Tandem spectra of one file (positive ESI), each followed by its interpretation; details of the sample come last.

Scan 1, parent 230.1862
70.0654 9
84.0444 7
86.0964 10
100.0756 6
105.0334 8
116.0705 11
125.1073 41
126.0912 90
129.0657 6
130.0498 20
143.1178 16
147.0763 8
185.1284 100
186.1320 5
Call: Ion formula probably C11H24N3O2+. RT 0.7 min.
Fragment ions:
70.0654 = C4H8N+
84.0444 = C4H6NO+
86.0964 = C5H12N+
100.0756 = C5H10NO+
105.0334 = C7H5O+
116.0705 = C5H10NO2+
125.1073 = C7H13N2+
126.0912 = C7H12NO+
129.0657 = C5H9N2O2+
143.1178 = C7H15N2O+ loss of C4H9NO
185.1284 = C9H17N2O2+ loss of C2H7N

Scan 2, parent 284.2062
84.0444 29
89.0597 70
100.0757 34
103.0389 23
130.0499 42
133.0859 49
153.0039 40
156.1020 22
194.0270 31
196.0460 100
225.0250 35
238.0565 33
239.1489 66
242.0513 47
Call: Composition C12H30NO6+; not identified further. A better scan would help confirm this. RT 0.7 min.

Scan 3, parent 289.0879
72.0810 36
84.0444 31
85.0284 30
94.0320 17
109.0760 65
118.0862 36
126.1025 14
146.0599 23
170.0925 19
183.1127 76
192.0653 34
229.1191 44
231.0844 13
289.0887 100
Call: Fragments with one fitting formula: 85.0284 C4H5O2+, 84.0444 C4H6NO+, 72.0810 C4H10N+. Possible markers: 84.0444 (glutamate or glutamine fragment). No formula scored well. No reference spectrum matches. RT 0.7 min.

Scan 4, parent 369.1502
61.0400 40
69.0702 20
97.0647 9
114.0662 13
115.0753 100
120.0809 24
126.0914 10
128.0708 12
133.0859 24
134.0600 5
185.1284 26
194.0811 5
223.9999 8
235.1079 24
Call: Fragments with one fitting formula: 133.0859 C6H13O3+, 128.0708 C6H10NO2+, 126.0914 C7H12NO+, 120.0809 C8H10N+, 115.0753 C6H11O2+, 114.0662 C4H8N3O+, 97.0647 C6H9O+, 69.0702 C5H9+. Possible markers: 133.0859 (polyethylene glycol unit), 120.0809 (phenylalanine immonium). Ranked ion formulas (unconfirmed): C13H25N2O10+ 0.47. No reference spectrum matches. RT 0.7 min.

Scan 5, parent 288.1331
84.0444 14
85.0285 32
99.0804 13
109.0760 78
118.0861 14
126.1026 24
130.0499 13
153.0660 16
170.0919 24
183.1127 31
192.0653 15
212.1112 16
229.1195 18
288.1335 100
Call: Ion formula probably C15H18N3O3+. A better scan would help confirm this. RT 0.8 min.
Fragment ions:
84.0444 = C4H6NO+
85.0285 = C4H5O2+
99.0804 = C6H11O+
109.0760 = C6H9N2+
118.0861 = C5H12NO2+
126.1026 = C6H12N3+
130.0499 = C5H8NO3+
153.0660 = C7H9N2O2+
170.0919 = C7H12N3O2+
183.1127 = C9H15N2O2+
192.0653 = C10H10NO3+ loss of C5H8N2
288.1335 = C15H18N3O3+ (precursor)

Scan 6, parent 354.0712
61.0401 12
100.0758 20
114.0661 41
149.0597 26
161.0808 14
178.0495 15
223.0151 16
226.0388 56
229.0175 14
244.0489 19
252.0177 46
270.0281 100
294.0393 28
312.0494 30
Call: Reads as metal adduct ion. RT 0.8 min.

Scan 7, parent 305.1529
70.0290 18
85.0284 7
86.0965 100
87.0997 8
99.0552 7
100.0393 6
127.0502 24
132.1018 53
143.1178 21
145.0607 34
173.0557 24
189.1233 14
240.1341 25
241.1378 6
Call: Fragments with one fitting formula: 173.0557 C6H9N2O4+, 145.0607 C5H9N2O3+, 143.1178 C7H15N2O+, 132.1018 C6H14NO2+, 127.0502 C5H7N2O2+, 100.0393 C4H6NO2+, 99.0552 C4H7N2O+, 86.0965 C5H12N+, 85.0284 C4H5O2+, 70.0290 C3H4NO+. Possible markers: 86.0965 (leucine or isoleucine immonium). Ranked ion formulas (unconfirmed): C13H25N2O4S+ 0.33. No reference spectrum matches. RT 0.8 min.

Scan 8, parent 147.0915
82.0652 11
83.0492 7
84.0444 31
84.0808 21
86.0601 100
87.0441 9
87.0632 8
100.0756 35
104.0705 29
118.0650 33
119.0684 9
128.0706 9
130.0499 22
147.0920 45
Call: Ion formula probably C9H11N2+. A better scan would help confirm this. Much of the strong signal is not assigned to this ion. RT 0.8 min.

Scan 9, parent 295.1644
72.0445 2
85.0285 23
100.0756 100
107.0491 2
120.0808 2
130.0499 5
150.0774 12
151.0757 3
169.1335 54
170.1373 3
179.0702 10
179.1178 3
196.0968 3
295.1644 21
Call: Ranked ion formulas (unconfirmed): C15H23N2O4+ 0.86. If right, neutral C15H22N2O4, [M+H]+. If C15H23N2O4+: main product ions: 179.0702 C10H11O3+, 169.1335 C9H17N2O+, 130.0499 C5H8NO3+, 100.0756 C5H10NO+, 85.0285 C4H5O2+. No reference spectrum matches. RT 0.8 min.

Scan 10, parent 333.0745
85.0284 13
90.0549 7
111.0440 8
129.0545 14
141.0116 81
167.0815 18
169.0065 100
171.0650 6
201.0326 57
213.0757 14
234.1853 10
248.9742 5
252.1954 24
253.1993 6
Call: [M+H]+ of C12H16N2O7S, probably COC(=O)Cc1cn(C2OC(CO)C(O)C2O)c(=S)[nH]c1=O. RT 0.8 min.
Ranked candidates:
COC(=O)Cc1cn(C2OC(CO)C(O)C2O)c(=S)[nH]c1=O as [M+H]+: 71%
COC(=O)CSc1[nH]c(=O)cc[n+]1C1OC(CO)C(O)C1O as [M+H]+: 4%
none of these: 25%
Fragment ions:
85.0284 = C4H5O2+
90.0549 = C3H8NO2+
111.0440 = C6H7O2+
129.0545 = C6H9O3+
141.0116 = C5H5N2OS+
167.0815 = C8H11N2O2+
169.0065 = C6H5N2O2S+
171.0650 = C8H11O4+
201.0326 = C7H9N2O3S+ from *n1cc(CC(=O)OC)c(=O)[nH]c1=S
213.0757 = C10H13O5+

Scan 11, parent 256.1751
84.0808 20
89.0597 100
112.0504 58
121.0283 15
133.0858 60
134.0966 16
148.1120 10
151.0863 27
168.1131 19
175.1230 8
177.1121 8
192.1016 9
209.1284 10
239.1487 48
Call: Ion formula probably C10H26NO6+. RT 0.8 min.
Ranked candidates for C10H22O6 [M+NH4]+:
pentaethylene glycol, OCCOCCOCCOCCOCCO: 30%
none of these: 70%
Fragment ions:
84.0808 = C5H10N+
89.0597 = C4H9O2+
133.0858 = C6H13O3+
134.0966 = C9H12N+
177.1121 = C8H17O4+ loss of C2H9NO2
239.1487 = C10H23O6+ loss of NH3

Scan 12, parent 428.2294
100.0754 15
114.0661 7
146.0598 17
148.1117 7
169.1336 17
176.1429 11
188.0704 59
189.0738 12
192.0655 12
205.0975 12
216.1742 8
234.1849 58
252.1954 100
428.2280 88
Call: Ion formula probably C22H30N5O4+. RT 0.8 min.
Fragment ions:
100.0754 = C5H10NO+
114.0661 = C4H8N3O+
146.0598 = C9H8NO+
148.1117 = C10H14N+
169.1336 = C9H17N2O+
176.1429 = C12H18N+
188.0704 = C11H10NO2+
192.0655 = C10H10NO3+
205.0975 = C11H13N2O2+
216.1742 = C15H22N+
234.1849 = C15H24NO+
252.1954 = C15H26NO2+
428.2280 = C22H30N5O4+ (precursor)

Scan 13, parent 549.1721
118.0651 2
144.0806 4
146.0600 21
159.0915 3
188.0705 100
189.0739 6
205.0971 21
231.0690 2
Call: Ranked ion formulas (unconfirmed): C26H33N2O7S2+ 0.09. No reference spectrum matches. RT 0.8 min.

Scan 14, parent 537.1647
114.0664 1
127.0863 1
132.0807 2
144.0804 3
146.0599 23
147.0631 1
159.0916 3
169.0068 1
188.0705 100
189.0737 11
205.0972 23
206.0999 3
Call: Ranked ion formulas (unconfirmed): C23H29N4O9S+ 0.12. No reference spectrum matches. RT 0.8 min.

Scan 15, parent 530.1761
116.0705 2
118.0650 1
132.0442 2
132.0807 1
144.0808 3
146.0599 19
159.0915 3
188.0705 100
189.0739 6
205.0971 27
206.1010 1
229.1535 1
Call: Ranked ion formulas (unconfirmed): C25H28N3O10+ 0.26. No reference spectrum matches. RT 0.8 min.

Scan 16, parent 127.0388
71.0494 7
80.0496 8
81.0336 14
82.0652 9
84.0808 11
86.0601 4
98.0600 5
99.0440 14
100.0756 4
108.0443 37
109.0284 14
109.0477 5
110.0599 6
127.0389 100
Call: Neutral losses: H2O to 109.0284, CO to 99.0440, CH2O2 to 81.0336. Fragments with one fitting formula: 109.0284 C6H5O2+, 99.0440 C5H7O2+, 81.0336 C5H5O+, 71.0494 C4H7O+. No formula scored well. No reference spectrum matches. RT 0.9 min.

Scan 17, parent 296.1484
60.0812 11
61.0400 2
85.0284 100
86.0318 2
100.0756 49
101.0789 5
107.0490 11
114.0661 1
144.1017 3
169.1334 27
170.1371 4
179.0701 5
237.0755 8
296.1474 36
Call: Likely formula C15H21NO5 ([M+H]+, ion C15H22NO5+). RT 0.9 min.
Ranked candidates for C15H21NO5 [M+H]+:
4-hydroxyphenylacetoylcarnitine, C[N+](C)(C)CC(CC(=O)[O-])OC(=O)Cc1ccc(O)cc1: 26%
none of these: 74%
Fragment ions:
60.0812 = C3H10N+
85.0284 = C4H5O2+
100.0756 = C5H10NO+
107.0490 = C7H7O+
179.0701 = C10H11O3+
237.0755 = C12H13O5+ loss of C3H9N
296.1474 = C15H22NO5+ (precursor)

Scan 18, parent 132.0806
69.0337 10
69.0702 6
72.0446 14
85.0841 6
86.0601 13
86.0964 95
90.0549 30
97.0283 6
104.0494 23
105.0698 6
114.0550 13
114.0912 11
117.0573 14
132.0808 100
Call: Ion formula probably C9H10N+. RT 0.9 min.

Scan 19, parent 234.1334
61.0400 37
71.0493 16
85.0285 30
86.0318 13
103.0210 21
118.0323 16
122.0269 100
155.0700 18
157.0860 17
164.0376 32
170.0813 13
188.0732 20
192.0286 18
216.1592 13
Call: Composition C10H20NO5+; not identified further. A better scan would help confirm this. Much of the strong signal is not assigned to this ion. RT 0.9 min.

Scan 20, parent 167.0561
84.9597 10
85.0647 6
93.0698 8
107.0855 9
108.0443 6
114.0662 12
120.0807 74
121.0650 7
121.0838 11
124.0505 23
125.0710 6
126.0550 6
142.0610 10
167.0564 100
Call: Likely formula C6H6N4O2 ([M+H]+, ion C6H7N4O2+). RT 0.9 min.

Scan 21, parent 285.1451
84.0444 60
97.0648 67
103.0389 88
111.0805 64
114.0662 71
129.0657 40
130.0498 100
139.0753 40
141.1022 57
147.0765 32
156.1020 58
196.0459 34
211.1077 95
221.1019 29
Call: Ion formula probably C13H21N2O5+. RT 0.9 min.
Fragment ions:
84.0444 = C4H6NO+
97.0648 = C6H9O+
103.0389 = C4H7O3+
111.0805 = C7H11O+
129.0657 = C5H9N2O2+
130.0498 = C5H8NO3+
139.0753 = C8H11O2+
141.1022 = C7H13N2O+
147.0765 = C5H11N2O3+
156.1020 = C8H14NO2+
211.1077 = C10H15N2O3+ loss of C3H6O2

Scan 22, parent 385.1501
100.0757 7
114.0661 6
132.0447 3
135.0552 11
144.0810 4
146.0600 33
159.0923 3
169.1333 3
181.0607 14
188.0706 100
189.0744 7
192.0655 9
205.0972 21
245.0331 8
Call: Fragments with one fitting formula: 114.0661 C4H8N3O+, 100.0757 C5H10NO+. Ranked ion formulas (unconfirmed): C19H21N4O5+ 0.42. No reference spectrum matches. RT 0.9 min.

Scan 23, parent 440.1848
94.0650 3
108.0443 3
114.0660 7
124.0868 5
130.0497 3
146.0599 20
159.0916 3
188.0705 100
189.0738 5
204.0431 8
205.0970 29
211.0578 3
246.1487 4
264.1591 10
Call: Ranked ion formulas (unconfirmed): C20H30N3O6S+ 0.59. If right, neutral C20H29N3O6S, [M+H]+. If C20H30N3O6S+: main product ions: 264.1591 C15H22NO3+, 205.0970 C11H13N2O2+, 204.0431 C6H10N3O3S+, 188.0705 C11H10NO2+, 146.0599 C9H8NO+, 124.0868 C6H10N3+, 114.0660 C4H8N3O+. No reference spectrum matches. RT 0.9 min.

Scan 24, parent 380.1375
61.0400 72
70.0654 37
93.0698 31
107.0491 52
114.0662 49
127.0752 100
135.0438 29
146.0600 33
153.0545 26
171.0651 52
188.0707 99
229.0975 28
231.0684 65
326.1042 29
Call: Fragments with one fitting formula: 153.0545 C8H9O3+, 127.0752 C7H11O2+, 114.0662 C4H8N3O+, 107.0491 C7H7O+, 93.0698 C7H9+, 70.0654 C4H8N+. Possible markers: 70.0654 (proline immonium). Ranked ion formulas (unconfirmed): C18H23ClN3O4+ 0.08. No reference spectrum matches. RT 0.9 min.

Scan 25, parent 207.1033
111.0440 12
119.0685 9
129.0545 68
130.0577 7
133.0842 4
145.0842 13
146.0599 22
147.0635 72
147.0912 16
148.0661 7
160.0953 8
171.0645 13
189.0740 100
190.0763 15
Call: Fragments with one fitting formula: 129.0545 C6H9O3+, 111.0440 C6H7O2+. No formula scored well. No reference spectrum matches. RT 0.9 min.

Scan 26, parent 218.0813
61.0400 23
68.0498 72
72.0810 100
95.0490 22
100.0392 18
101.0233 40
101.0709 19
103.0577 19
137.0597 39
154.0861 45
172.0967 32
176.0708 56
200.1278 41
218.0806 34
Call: Ion formula probably C12H12NO3+. A better scan would help confirm this. RT 0.9 min.

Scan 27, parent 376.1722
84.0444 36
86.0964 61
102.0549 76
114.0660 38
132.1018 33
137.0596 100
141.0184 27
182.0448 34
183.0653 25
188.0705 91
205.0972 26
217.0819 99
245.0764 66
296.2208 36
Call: [M+H]+ of C15H25N3O8; a weak lead is Leu-Asp-Glu, CC(C)CC(N)C(=O)NC(CC(=O)O)C(=O)NC(CCC(=O)O)C(=O)O or something close to it. Likely class: Polypeptides. RT 0.9 min.
Fragment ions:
84.0444 = C4H6NO+
86.0964 = C5H12N+
102.0549 = C4H8NO2+
114.0660 = C4H8N3O+
132.1018 = C6H14NO2+
137.0596 = C8H9O2+
141.0184 = C6H5O4+
182.0448 = C8H8NO4+
183.0653 = C9H11O4+
188.0705 = C11H10NO2+
205.0972 = C11H13N2O2+
217.0819 = C8H13N2O5+
245.0764 = C9H13N2O6+

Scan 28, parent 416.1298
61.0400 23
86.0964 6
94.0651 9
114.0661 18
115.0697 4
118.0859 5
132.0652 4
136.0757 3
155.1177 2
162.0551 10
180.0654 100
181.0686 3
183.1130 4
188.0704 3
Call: Ranked ion formulas (unconfirmed): C16H22N3O10+ 0.86. If right, neutral C16H21N3O10, [M+H]+. If C16H22N3O10+: fragment formulas: 183.1130 C9H15N2O2+, 180.0654 C9H10NO3+, 162.0551 C9H8NO2+, 118.0859 C5H12NO2+, 114.0661 C4H8N3O+, 94.0651 C6H8N+, 86.0964 C5H12N+. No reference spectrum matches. RT 0.9 min.

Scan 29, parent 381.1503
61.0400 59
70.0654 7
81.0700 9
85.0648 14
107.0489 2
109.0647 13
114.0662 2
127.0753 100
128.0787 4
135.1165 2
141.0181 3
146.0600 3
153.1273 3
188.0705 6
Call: Ranked ion formulas (unconfirmed): C14H25N2O10+ 0.68. If right, neutral C14H24N2O10, [M+H]+. If C14H25N2O10+: fragment formulas: 188.0705 C11H10NO2+, 127.0753 C7H11O2+, 109.0647 C7H9O+, 85.0648 C5H9O+, 81.0700 C6H9+, 70.0654 C4H8N+. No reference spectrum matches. RT 0.9 min.

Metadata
Organism or sample type: Homo sapiens
MS platform: Q Exactive
Material: urine
Method: C18 RP-UHPLC, positive mode, Q Exactive
Clinical group: type 1 diabetes, overweight
Data set: IIN - Seed Urine Data
Keywords: Urine, Diabetes, Human
Repository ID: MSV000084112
